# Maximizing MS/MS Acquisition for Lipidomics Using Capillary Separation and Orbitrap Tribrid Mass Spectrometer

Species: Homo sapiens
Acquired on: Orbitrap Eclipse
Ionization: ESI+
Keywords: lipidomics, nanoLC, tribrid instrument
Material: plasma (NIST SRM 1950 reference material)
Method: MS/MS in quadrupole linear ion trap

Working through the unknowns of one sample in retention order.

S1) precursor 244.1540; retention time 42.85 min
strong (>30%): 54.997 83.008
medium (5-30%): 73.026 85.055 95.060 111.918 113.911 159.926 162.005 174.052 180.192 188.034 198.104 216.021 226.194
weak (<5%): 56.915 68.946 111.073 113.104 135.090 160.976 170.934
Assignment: Tentative composition C12H22NO4+. A better scan would help confirm this. Some main peaks are unassigned, so the spectrum may be mixed.

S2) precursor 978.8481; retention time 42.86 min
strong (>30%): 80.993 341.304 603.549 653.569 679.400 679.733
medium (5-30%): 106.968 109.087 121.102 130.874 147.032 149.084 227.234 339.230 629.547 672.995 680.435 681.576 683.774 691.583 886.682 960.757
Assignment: Composition C63H112NO6+; not identified further.

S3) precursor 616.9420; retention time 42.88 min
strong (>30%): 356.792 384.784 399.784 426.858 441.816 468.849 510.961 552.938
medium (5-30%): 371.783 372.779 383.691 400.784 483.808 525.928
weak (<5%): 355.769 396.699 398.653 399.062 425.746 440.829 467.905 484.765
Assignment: Likely inorganic or metal-containing ion. (p = 0.65)

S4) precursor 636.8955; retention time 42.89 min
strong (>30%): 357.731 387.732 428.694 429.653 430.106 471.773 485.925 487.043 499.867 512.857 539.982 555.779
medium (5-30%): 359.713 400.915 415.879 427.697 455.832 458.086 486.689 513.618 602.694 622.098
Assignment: Likely inorganic or metal-containing ion. (p = 0.65)

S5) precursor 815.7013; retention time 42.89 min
strong (>30%): 184.037 [C4H11NO5P+]
medium (5-30%): 125.004 184.787 185.142 185.940 311.094 312.910 329.150 [C16H26O5P+] 384.745 510.958 553.065
weak (<5%): 298.997 426.670 484.728 497.509 523.839 526.178 553.497 565.376 722.803 757.931 759.058
Assignment: Tentatively the lipid SM 42:1;O2 (C47H95N2O6P, [M+H]+). (p = 0.57)

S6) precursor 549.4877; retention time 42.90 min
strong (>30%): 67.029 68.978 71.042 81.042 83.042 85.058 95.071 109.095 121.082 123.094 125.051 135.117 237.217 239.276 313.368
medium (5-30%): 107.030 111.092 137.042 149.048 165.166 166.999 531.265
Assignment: Tentative composition C35H65O4+.

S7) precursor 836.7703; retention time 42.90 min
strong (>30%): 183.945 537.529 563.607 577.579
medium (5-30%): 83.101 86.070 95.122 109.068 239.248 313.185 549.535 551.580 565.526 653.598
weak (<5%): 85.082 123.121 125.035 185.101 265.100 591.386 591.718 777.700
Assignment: Tentative composition C52H102NO6+.

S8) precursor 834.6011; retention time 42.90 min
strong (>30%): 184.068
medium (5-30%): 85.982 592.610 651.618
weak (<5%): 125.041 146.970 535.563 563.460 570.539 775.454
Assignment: Composition C48H85NO8P+; not identified further. A better scan would help confirm this. Some main peaks are unassigned, so the spectrum may be mixed.

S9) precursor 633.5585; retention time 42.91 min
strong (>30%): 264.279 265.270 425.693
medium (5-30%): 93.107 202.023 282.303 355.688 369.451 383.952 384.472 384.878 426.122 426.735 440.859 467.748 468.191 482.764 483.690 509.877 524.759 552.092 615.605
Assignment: Tentative composition C42H74NaO2+. Another ion of the same compound would help confirm this. Some main peaks are unassigned, so the spectrum may be mixed.

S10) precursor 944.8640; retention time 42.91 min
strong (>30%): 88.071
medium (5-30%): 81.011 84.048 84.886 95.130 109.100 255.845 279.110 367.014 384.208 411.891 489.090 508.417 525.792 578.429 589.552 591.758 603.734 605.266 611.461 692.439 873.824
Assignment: Tentative composition C60H114NO6+. Some main peaks are unassigned, so the spectrum may be mixed.

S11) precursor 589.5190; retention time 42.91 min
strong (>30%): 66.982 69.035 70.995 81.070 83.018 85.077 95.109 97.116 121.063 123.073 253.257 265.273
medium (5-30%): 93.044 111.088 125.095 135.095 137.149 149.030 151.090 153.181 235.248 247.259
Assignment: Tentative composition C38H69O4+. Some main peaks are unassigned, so the spectrum may be mixed.

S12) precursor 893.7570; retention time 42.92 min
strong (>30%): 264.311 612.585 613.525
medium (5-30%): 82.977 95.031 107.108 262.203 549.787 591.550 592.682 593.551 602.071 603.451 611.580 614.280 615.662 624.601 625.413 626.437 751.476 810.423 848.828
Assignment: Composition C56H102NaO6+; not identified further. A better scan would help confirm this.

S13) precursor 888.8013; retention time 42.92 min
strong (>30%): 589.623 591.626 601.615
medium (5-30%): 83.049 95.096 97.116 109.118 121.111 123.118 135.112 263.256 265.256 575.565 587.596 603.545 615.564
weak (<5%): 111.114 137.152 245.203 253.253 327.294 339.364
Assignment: Tentative composition C56H106NO6+.

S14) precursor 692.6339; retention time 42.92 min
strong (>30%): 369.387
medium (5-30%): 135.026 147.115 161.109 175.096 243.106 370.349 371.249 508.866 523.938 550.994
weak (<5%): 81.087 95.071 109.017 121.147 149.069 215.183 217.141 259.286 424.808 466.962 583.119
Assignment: Composition C47H82NO2+; not identified further. A better scan would help confirm this. Some main peaks are unassigned, so the spectrum may be mixed.

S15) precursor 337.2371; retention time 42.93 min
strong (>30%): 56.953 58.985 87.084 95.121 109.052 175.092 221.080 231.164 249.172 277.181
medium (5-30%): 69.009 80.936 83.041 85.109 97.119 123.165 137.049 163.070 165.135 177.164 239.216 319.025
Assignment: Tentative composition C20H33O4+. Some main peaks are unassigned, so the spectrum may be mixed.

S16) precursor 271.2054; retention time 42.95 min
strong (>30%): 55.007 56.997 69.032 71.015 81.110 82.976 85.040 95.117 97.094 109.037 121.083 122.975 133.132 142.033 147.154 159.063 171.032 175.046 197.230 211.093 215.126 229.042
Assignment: No confident match or formula.

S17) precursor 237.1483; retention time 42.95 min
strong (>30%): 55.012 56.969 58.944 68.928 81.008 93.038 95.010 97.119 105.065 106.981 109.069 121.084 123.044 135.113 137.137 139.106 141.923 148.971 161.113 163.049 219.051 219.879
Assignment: Not annotated.

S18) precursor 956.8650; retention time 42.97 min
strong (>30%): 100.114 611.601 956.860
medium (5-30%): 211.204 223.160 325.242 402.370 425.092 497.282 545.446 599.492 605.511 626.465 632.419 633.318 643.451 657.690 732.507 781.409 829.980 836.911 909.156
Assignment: Tentative composition C61H114NO6+.

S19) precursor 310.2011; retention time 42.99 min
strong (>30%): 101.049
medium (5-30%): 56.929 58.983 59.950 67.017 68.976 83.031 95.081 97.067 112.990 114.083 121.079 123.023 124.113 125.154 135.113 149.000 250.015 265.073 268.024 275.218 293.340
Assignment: Tentative composition C17H28NO4+. A better scan would help confirm this. Some main peaks are unassigned, so the spectrum may be mixed.

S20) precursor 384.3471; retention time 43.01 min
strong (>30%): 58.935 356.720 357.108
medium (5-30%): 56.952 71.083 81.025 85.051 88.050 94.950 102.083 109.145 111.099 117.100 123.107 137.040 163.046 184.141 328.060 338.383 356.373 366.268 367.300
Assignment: Tentative composition C23H46NO3+. Some main peaks are unassigned, so the spectrum may be mixed.

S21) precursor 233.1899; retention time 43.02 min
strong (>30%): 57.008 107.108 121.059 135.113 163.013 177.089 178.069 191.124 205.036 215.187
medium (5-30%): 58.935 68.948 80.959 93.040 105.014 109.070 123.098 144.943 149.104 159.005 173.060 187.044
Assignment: Tentative composition C16H25O+. Some main peaks are unassigned, so the spectrum may be mixed.

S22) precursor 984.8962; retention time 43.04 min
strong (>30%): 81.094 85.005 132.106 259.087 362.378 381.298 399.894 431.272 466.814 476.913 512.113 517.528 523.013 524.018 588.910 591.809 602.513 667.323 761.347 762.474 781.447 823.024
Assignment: Composition C63H118NO6+; not identified further. Some main peaks are unassigned, so the spectrum may be mixed.
